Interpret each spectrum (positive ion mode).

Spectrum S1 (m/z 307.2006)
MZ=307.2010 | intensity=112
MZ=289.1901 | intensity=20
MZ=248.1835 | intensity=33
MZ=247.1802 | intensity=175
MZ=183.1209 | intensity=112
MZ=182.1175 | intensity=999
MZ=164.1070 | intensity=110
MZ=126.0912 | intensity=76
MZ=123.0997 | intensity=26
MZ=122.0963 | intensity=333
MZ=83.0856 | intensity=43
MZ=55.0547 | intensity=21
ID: Best ion formula, uncertain: C17H27N2O3+. (p = 0.51). Elutes at 3.5 min.
Peak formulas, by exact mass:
  83.0856 C6H11+
  122.0963 C8H12N+
  126.0912 C7H12NO+
  164.1070 C10H14NO+
  182.1175 C10H16NO2+
  247.1802 C15H23N2O+
  307.2010 precursor

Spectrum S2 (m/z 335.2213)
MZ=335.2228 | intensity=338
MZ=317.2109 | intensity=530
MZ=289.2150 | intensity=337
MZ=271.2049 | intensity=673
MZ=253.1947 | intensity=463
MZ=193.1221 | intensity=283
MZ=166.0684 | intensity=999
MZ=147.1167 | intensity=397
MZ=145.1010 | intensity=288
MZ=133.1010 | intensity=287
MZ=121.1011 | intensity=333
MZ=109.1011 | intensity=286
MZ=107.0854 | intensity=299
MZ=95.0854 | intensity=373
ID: Composition C20H31O4+; not identified further. (p = 0.99). Elutes at 3.5 min.
Peak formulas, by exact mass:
  95.0854 C7H11+
  107.0854 C8H11+
  109.1011 C8H13+
  145.1010 C11H13+
  147.1167 C11H15+
  193.1221 C12H17O2+
  253.1947 C19H25+
  271.2049 C19H27O+
  289.2150 C19H29O2+
  317.2109 C20H29O3+
  335.2228 precursor
Structure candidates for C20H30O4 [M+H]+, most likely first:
  CC1(C(=O)O)CCCC2(C)C3=CCC4CC3(CCC12)CC4(O)CO: 0.06
  CC1(C(=O)O)CCCC2(C)C3CCC4CC3(CCC12)CC4C(=O)O: 0.04
  not listed: 0.90

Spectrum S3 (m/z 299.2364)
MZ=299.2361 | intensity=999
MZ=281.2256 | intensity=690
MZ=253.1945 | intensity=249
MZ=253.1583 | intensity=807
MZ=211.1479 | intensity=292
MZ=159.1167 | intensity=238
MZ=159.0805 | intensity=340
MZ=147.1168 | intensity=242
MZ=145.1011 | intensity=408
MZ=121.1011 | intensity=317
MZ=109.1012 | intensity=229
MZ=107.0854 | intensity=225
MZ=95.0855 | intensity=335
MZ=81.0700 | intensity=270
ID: Composition C21H31O+; not identified further. Likely class: Steroids and steroid derivatives. (p = 1.00). Elutes at 3.5 min.
Peak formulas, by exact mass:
  81.0700 C6H9+
  95.0855 C7H11+
  107.0854 C8H11+
  109.1012 C8H13+
  145.1011 C11H13+
  147.1168 C11H15+
  159.0805 C11H11O+
  159.1167 C12H15+
  211.1479 C16H19+
  253.1945 C19H25+
  281.2256 C21H29+
  299.2361 precursor
Structure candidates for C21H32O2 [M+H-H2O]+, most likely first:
  5beta-pregnan-3,20-dione, CC(=O)C1CCC2C3CCC4CC(=O)CCC4(C)C3CCC12C: 0.29
  C=C1CCC2C3CCC4CC(C)(O)CCC4(C=O)C3CCC12C: 0.04
  not listed: 0.67

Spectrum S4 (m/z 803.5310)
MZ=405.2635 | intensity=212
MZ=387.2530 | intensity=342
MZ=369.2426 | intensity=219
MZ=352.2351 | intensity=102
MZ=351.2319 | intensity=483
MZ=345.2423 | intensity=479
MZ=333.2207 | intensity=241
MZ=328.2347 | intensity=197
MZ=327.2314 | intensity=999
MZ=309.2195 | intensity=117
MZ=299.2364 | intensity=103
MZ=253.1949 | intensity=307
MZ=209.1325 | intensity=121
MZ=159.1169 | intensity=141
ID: Small ions: 159.1169 C12H15+. Elutes at 3.5 min.

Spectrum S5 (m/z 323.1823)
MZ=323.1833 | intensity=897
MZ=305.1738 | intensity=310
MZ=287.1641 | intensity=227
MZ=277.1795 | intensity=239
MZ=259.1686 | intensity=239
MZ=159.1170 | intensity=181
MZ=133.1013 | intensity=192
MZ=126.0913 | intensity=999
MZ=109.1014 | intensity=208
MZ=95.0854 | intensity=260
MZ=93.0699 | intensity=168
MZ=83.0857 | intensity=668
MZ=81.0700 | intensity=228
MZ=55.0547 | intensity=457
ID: Formula candidates: C13H27N2O7+ (score 0.09, explains 72%). Small ions: 159.1170 C12H15+, 109.1014 C8H13+, 95.0854 C7H11+, 93.0699 C7H9+, 83.0857 C6H11+, 81.0700 C6H9+, 55.0547 C4H7+. Elutes at 3.4 min.

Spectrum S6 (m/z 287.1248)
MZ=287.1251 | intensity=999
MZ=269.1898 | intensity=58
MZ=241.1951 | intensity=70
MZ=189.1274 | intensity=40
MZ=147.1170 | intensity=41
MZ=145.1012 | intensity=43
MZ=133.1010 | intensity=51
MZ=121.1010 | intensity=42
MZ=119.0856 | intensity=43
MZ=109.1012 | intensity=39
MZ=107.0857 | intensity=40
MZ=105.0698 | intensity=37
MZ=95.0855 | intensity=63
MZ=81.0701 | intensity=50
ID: Likely formula C15H20O4 ([M+Na]+, ion C15H20NaO4+). (p = 0.72). Elutes at 3.4 min.
Peak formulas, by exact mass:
  81.0701 C6H9+
  95.0855 C7H11+
  105.0698 C8H9+
  107.0857 C8H11+
  109.1012 C8H13+
  119.0856 C9H11+
  145.1012 C11H13+
  147.1170 C11H15+
  189.1274 C13H17O+
  287.1251 precursor

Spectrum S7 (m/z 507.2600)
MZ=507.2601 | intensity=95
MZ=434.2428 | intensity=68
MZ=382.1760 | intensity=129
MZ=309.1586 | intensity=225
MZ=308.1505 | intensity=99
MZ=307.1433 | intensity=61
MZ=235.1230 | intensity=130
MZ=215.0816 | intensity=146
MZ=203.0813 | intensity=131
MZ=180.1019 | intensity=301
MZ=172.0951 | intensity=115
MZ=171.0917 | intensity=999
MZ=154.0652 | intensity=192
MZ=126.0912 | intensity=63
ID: Best ion formula, uncertain: C28H35N4O5+. (p = 0.54). Elutes at 3.4 min.
Peak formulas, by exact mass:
  126.0912 C7H12NO+
  154.0652 C11H8N+
  171.0917 C11H11N2+
  180.1019 C10H14NO2+
  203.0813 C11H11N2O2+
  215.0816 C12H11N2O2+
  235.1230 C16H15N2+
  307.1433 C19H19N2O2+
  308.1505 C16H22NO5+
  309.1586 C19H21N2O2+
  382.1760 C21H24N3O4+
  434.2428 C26H32N3O3+
  507.2601 precursor

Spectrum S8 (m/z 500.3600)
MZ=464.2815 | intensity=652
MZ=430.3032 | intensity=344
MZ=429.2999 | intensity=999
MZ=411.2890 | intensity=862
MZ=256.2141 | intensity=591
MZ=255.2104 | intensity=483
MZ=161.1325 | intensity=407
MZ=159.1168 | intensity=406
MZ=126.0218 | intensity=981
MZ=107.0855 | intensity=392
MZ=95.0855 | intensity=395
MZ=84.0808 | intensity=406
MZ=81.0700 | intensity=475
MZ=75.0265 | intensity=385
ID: Best ion formula, uncertain: C27H50NO7+. (p = 0.84). Elutes at 3.5 min.
Peak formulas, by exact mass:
  81.0700 C6H9+
  95.0855 C7H11+
  107.0855 C8H11+
  159.1168 C12H15+
  161.1325 C12H17+
  255.2104 C19H27+
  411.2890 C27H39O3+
  429.2999 C27H41O4+

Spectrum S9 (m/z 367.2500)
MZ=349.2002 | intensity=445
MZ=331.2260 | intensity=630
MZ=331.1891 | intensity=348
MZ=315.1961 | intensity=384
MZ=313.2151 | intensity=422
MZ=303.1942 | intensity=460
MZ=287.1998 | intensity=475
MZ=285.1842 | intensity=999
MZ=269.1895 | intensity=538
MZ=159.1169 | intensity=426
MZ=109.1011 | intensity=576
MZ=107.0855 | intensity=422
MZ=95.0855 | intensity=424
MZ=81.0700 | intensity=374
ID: Likely formula C21H34O5 ([M+H]+, ion C21H35O5+). A better scan would help confirm this. (p = 0.79). Elutes at 3.5 min.
Peak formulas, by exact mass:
  81.0700 C6H9+
  95.0855 C7H11+
  107.0855 C8H11+
  109.1011 C8H13+
  159.1169 C12H15+
  269.1895 C19H25O+
  285.1842 C19H25O2+
  287.1998 C19H27O2+
  303.1942 C19H27O3+
  313.2151 C21H29O2+
  315.1961 C20H27O3+
  331.2260 C21H31O3+
Structure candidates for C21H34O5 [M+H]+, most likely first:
  Cortolone, CC12CCC(O)CC1CCC1C2C(=O)CC2(C)C1CCC2(O)C(O)CO: 0.31
  not listed: 0.69

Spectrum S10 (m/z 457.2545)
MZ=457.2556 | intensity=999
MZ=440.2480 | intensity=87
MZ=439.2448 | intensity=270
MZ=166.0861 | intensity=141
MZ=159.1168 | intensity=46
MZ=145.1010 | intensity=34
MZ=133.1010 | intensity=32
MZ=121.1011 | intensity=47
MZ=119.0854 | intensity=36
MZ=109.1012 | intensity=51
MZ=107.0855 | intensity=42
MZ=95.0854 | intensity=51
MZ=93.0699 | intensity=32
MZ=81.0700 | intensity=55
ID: Likely formula C25H38O6 ([M+Na]+, ion C25H38NaO6+). A better scan would help confirm this. (p = 0.91). Elutes at 3.6 min.
Peak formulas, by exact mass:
  81.0700 C6H9+
  93.0699 C7H9+
  95.0854 C7H11+
  107.0855 C8H11+
  109.1012 C8H13+
  119.0854 C9H11+
  145.1010 C11H13+
  159.1168 C12H15+
  439.2448 C25H36NaO5+
  457.2556 precursor

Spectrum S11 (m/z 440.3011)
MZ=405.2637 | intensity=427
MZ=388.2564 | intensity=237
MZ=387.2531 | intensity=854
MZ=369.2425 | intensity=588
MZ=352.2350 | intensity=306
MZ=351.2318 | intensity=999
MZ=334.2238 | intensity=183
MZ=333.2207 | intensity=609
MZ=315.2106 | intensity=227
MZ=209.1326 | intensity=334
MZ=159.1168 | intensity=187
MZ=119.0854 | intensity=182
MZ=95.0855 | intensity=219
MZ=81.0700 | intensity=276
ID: Likely formula C24H38O6 ([M+NH4]+, ion C24H42NO6+). Likely class: Steroids and steroid derivatives. (p = 0.88). Elutes at 3.5 min.
Peak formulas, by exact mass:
  81.0700 C6H9+
  95.0855 C7H11+
  119.0854 C9H11+
  159.1168 C12H15+
  209.1326 C16H17+
  351.2318 C24H31O2+
  369.2425 C24H33O3+
  387.2531 C24H35O4+
  405.2637 C24H37O5+
Structure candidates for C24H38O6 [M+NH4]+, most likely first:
  CC(CCC(=O)O)C1CCC2C3C(=O)C(O)C4CC(O)CCC4(C)C3CC(O)C12C: 0.15
  CC(CCC(=O)O)C1CCC2C3C(O)CC4CC(O)CCC4(C)C3C(=O)C(O)C12C: 0.11
  CC(CCC(=O)O)C1CCC2C3C(O)CC4CC(=O)C(O)CC4(C)C3CC(O)C12C: 0.05
  not listed: 0.69

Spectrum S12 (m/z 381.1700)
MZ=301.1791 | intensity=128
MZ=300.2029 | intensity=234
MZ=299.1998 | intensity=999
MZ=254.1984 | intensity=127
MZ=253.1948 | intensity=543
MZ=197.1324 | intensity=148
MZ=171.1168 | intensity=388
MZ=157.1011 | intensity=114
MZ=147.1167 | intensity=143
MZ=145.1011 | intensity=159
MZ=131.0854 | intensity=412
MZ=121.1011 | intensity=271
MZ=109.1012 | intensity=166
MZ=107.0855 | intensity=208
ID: Small ions: 171.1168 C13H15+, 157.1011 C12H13+, 147.1167 C11H15+, 145.1011 C11H13+, 131.0854 C10H11+, 109.1012 C8H13+, 107.0855 C8H11+. Elutes at 3.5 min.

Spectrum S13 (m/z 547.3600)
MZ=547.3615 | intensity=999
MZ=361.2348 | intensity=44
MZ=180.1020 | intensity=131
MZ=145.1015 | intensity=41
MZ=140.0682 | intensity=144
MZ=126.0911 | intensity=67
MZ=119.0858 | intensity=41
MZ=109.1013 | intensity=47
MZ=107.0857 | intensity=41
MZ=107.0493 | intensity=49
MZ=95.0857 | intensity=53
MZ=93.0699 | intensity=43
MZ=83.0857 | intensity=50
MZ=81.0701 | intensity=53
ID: Likely formula C30H52O7 ([M+Na]+, ion C30H52NaO7+). A better scan would help confirm this. (p = 0.77). Elutes at 3.6 min.
Peak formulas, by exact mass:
  81.0701 C6H9+
  83.0857 C6H11+
  93.0699 C7H9+
  95.0857 C7H11+
  107.0493 C7H7O+
  107.0857 C8H11+
  109.1013 C8H13+
  119.0858 C9H11+
  145.1015 C11H13+
  361.2348 C20H34NaO4+
  547.3615 precursor

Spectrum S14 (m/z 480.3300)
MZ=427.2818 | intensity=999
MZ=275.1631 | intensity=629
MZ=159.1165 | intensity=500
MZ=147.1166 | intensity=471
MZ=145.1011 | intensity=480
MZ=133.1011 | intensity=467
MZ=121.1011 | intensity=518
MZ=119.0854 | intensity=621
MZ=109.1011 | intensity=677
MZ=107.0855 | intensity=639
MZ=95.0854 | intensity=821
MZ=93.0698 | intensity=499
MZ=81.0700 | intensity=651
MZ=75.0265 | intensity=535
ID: Best ion formula, uncertain: C27H46NO6+. A better scan would help confirm this. (p = 0.84). Elutes at 3.6 min.
Peak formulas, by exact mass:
  81.0700 C6H9+
  93.0698 C7H9+
  95.0854 C7H11+
  107.0855 C8H11+
  109.1011 C8H13+
  119.0854 C9H11+
  145.1011 C11H13+
  147.1166 C11H15+
  159.1165 C12H15+
  275.1631 C17H23O3+
  427.2818 C27H39O4+

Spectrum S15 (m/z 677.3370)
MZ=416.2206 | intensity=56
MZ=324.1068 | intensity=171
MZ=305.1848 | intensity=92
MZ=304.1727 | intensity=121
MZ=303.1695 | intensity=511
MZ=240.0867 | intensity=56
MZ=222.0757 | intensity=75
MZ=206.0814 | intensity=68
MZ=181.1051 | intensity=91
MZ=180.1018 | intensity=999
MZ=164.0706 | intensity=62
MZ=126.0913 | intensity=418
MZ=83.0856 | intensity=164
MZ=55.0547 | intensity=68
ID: Small ions: 83.0856 C6H11+, 55.0547 C4H7+. Elutes at 3.6 min.

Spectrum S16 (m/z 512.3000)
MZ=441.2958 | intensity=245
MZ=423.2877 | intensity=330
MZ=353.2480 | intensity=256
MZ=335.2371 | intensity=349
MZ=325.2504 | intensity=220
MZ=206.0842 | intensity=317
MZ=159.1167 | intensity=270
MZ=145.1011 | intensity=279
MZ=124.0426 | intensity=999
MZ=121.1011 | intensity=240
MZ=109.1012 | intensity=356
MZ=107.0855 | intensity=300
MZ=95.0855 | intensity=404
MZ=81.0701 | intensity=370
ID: Best ion formula, uncertain: C27H46NO6S+. A better scan would help confirm this. (p = 0.74). Elutes at 3.6 min.
Peak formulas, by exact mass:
  81.0701 C6H9+
  95.0855 C7H11+
  107.0855 C8H11+
  109.1012 C8H13+
  124.0426 C3H10NO2S+
  145.1011 C11H13+
  159.1167 C12H15+
  206.0842 C8H16NO3S+
  335.2371 C24H31O+
  353.2480 C24H33O2+

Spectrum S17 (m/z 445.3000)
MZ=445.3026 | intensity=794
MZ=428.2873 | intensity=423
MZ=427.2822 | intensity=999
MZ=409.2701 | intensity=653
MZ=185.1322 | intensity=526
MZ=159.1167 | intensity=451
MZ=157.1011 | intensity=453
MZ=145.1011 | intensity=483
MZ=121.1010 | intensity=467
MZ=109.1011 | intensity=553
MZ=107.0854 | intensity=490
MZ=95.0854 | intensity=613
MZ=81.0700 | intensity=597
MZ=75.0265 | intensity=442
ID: Small ions: 159.1167 C12H15+, 157.1011 C12H13+, 145.1011 C11H13+, 109.1011 C8H13+, 107.0854 C8H11+, 95.0854 C7H11+, 81.0700 C6H9+. Elutes at 3.6 min.

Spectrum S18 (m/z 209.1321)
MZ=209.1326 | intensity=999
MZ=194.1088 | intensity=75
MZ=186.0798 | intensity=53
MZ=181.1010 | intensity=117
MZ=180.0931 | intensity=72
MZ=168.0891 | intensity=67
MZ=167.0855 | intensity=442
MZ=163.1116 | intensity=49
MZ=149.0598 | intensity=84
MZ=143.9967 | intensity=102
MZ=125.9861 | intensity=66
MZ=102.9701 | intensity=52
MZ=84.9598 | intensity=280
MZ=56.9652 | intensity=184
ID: Likely calcium adduct ion: CaC10H21N2+. (p = 0.56). Elutes at 3.5 min.

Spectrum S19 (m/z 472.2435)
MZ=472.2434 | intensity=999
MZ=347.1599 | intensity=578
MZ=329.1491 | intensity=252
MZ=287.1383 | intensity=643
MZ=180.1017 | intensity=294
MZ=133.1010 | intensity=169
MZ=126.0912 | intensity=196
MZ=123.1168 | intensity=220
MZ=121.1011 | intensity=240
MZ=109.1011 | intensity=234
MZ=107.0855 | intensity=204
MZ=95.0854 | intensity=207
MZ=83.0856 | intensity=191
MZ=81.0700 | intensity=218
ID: Best ion formula, uncertain: C25H34N3O6+. (p = 0.59). Elutes at 3.5 min.
Peak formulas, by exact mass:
  81.0700 C6H9+
  83.0856 C6H11+
  95.0854 C7H11+
  107.0855 C8H11+
  109.1011 C8H13+
  123.1168 C9H15+
  126.0912 C7H12NO+
  180.1017 C10H14NO2+
  287.1383 C16H19N2O3+
  329.1491 C18H21N2O4+
  347.1599 C18H23N2O5+
  472.2434 precursor

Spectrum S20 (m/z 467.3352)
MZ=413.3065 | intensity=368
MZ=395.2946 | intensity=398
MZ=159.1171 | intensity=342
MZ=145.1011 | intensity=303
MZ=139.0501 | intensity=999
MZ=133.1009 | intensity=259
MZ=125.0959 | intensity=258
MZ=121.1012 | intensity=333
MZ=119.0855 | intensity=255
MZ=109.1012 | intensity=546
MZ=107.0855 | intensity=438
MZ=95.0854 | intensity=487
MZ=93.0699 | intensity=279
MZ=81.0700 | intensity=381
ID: Best ion formula, uncertain: C27H47O6+. (p = 0.50). Elutes at 3.5 min.
Peak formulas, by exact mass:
  81.0700 C6H9+
  93.0699 C7H9+
  95.0854 C7H11+
  107.0855 C8H11+
  109.1012 C8H13+
  119.0855 C9H11+
  125.0959 C8H13O+
  145.1011 C11H13+
  159.1171 C12H15+
  395.2946 C27H39O2+
  413.3065 C27H41O3+

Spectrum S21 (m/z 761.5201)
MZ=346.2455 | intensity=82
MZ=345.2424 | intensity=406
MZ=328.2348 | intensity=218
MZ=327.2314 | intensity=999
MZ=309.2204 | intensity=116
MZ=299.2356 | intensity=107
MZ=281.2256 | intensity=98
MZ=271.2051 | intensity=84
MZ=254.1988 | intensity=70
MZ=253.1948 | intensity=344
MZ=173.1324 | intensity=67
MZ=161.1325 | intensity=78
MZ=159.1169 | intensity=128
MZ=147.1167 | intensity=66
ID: Best ion formula, uncertain: C44H73O10+. (p = 0.75). Elutes at 3.4 min.
Peak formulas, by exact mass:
  147.1167 C11H15+
  159.1169 C12H15+
  161.1325 C12H17+
  173.1324 C13H17+
  253.1948 C19H25+
  271.2051 C19H27O+
  281.2256 C21H29+
  299.2356 C21H31O+
  309.2204 C22H29O+
  327.2314 C22H31O2+
  345.2424 C22H33O3+
Structure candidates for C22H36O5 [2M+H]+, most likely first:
  Bisnorcholic acid, CC(C(=O)O)C1CCC2C3C(O)CC4CC(O)CCC4(C)C3CC(O)C12C: 0.30
  Dinoravicholic acid, CC(C(=O)O)C1C(O)CC2C3C(O)CC4CC(O)CCC4(C)C3CCC21C: 0.13
  Dinorhyocholic acid, CC(C(=O)O)C1CCC2C3C(O)C(O)C4CC(O)CCC4(C)C3CCC12C: 0.04
  not listed: 0.53

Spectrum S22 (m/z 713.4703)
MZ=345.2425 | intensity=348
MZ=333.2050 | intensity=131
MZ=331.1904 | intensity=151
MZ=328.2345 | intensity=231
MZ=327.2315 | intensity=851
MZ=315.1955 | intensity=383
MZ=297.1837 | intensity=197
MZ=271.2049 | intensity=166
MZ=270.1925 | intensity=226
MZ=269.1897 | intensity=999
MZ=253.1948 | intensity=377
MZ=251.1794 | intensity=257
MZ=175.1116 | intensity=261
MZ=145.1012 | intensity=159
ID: Small ions: 145.1012 C11H13+. Elutes at 3.4 min.

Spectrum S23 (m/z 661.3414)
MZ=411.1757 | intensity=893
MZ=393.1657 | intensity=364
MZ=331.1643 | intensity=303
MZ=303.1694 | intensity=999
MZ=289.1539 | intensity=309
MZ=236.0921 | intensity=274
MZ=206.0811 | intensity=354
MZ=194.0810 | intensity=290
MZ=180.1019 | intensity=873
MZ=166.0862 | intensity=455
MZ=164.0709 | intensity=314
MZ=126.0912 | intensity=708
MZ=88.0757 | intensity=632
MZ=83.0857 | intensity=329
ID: Best ion formula, uncertain: C33H49N4O10+. (p = 0.70). Elutes at 3.3 min.
Peak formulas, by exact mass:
  83.0857 C6H11+
  88.0757 C4H10NO+
  126.0912 C7H12NO+
  164.0709 C9H10NO2+
  166.0862 C9H12NO2+
  180.1019 C10H14NO2+
  194.0810 C10H12NO3+
  206.0811 C11H12NO3+
  236.0921 C12H14NO4+
  289.1539 C16H21N2O3+
  303.1694 C17H23N2O3+
  331.1643 C18H23N2O4+
  393.1657 C19H25N2O7+
  411.1757 C19H27N2O8+

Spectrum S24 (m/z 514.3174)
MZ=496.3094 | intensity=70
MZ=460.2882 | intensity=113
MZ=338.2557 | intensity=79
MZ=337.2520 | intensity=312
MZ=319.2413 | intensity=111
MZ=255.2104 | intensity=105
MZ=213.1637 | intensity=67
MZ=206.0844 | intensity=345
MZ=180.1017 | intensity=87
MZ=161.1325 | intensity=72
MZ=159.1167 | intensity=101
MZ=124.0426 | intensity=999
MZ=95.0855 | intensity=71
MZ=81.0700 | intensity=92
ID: [M+H]+ of C27H47NO6S; a weak lead is CC(CCC(=O)NCCS(C)(=O)=O)C1CCC2C3C(O)CC4CC(O)CCC4(C)C3CC(O)C12C or something close to it. (p = 0.51). Elutes at 3.6 min.
Peak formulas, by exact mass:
  81.0700 C6H9+
  95.0855 C7H11+
  124.0426 C3H10NO2S+
  159.1167 C12H15+
  161.1325 C12H17+
  180.1017 C10H14NO2+
  206.0844 C8H16NO3S+
  213.1637 C16H21+
  255.2104 C19H27+
  319.2413 C24H31+
  337.2520 C24H33O+
  460.2882 C27H42NO3S+
  496.3094 C27H46NO5S+
Structure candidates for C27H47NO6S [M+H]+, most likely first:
  CC(CCC(=O)NCCS(C)(=O)=O)C1CCC2C3C(O)CC4CC(O)CCC4(C)C3CC(O)C12C: 0.25
  CC(CCC(=O)NCCS(C)(=O)=O)C1CCC2C3C(O)C(O)C4CC(O)CCC4(C)C3CCC12C (in silico): 0.06
  not listed: 0.69

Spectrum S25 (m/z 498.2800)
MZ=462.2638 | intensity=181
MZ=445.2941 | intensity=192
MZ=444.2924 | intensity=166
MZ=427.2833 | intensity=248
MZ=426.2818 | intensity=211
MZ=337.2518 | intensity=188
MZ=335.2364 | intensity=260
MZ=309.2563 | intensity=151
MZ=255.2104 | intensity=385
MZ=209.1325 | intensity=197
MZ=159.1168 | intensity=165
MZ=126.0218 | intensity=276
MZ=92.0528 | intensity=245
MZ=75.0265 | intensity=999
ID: Small ions: 159.1168 C12H15+. Elutes at 3.6 min.

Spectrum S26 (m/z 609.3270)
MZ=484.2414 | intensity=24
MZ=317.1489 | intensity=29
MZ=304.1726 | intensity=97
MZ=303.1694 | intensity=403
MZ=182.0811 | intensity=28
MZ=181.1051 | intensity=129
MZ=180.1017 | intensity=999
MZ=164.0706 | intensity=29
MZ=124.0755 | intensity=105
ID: Best ion formula, uncertain: C33H45N4O7+. (p = 0.87). Elutes at 3.6 min.
Peak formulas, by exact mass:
  124.0755 C7H10NO+
  180.1017 C10H14NO2+
  303.1694 C17H23N2O3+

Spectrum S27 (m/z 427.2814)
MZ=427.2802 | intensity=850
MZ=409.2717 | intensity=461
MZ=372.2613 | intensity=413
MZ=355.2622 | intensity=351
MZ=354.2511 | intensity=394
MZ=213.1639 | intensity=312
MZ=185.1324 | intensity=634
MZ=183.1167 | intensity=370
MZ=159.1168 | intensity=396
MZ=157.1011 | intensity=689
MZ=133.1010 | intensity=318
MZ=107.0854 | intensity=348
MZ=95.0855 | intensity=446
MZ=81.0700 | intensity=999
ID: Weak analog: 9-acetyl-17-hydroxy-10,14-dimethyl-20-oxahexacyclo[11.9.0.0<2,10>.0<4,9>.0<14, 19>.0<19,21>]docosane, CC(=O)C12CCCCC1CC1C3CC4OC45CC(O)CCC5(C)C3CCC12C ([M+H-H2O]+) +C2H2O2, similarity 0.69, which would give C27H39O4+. Formula candidates: C22H39N2O6+ (score 0.24, explains 91%); C25H40NaO4+ (score 0.20, explains 92%). Mass differences fit H2O to 409.2717. Small ions: 159.1168 C12H15+, 157.1011 C12H13+, 107.0854 C8H11+, 95.0855 C7H11+, 81.0700 C6H9+. Elutes at 3.6 min.

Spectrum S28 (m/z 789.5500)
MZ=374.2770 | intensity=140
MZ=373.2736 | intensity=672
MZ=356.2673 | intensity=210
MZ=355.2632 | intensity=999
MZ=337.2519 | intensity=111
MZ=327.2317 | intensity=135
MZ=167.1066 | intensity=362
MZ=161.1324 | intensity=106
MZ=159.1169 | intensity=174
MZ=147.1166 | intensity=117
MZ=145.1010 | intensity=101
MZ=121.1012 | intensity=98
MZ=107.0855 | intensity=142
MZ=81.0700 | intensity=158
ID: Small ions: 161.1324 C12H17+, 159.1169 C12H15+, 147.1166 C11H15+, 145.1010 C11H13+, 107.0855 C8H11+, 81.0700 C6H9+. Elutes at 3.5 min.

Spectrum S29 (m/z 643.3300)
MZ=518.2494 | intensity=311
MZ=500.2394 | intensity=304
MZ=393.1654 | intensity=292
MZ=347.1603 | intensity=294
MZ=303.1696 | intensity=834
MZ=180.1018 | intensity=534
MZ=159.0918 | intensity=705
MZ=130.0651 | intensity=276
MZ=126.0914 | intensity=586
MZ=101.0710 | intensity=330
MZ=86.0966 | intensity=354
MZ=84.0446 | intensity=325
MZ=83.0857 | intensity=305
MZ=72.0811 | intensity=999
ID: Best ion formula, uncertain: C33H47N4O9+. A better scan would help confirm this. (p = 0.67). Elutes at 3.4 min.
Peak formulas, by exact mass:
  72.0811 C4H10N+
  83.0857 C6H11+
  84.0446 C4H6NO+
  86.0966 C5H12N+
  101.0710 C4H9N2O+
  126.0914 C7H12NO+
  130.0651 C9H8N+
  159.0918 C10H11N2+
  180.1018 C10H14NO2+
  303.1696 C17H23N2O3+
  347.1603 C18H23N2O5+
  393.1654 C19H25N2O7+
  500.2394 C26H34N3O7+
  518.2494 C26H36N3O8+

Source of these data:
Organism: Rattus norvegicus
Acquired on: Q Exactive
Preparation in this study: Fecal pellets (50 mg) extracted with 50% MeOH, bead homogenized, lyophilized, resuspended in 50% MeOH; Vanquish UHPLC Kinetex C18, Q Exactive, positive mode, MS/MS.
Material: feces
Data set: ONR RatStudy
MassIVE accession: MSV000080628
